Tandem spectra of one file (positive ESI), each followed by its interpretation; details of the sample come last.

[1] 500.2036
strong (>30%): 500.2038 [precursor]
medium (5-30%): 256.0948 [C13H15NNaO3+] 456.2135 [C27H31NNaO4+ loss of CO2]
weak (<5%): 310.1053 456.4773 458.1880
Call: Ion formula probably C28H31NNaO6+. RT = 368 s

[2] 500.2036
strong (>30%): 256.0939 [C13H15NNaO3+] 456.2155 [C27H31NNaO4+ loss of CO2] 500.2030 [precursor]
medium (5-30%): 298.9355 459.1885
weak (<5%): 93.0689 [C7H9+] 403.1669 457.0938 457.2203
Call: Ion formula probably C28H31NNaO6+. This ion alone may not settle the call. RT = 368 s

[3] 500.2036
strong (>30%): 149.0414 159.0784 [C9H12NaO+] 256.0949
medium (5-30%): 171.1154 388.7389
weak (<5%): 369.0889
Call: Ion formula probably C28H31NNaO6+. This ion alone may not settle the call. RT = 368 s

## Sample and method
Species: Penicillium atrosanguineum
Mass spectrometer: 6545 Q-TOF LC/MS
Preparation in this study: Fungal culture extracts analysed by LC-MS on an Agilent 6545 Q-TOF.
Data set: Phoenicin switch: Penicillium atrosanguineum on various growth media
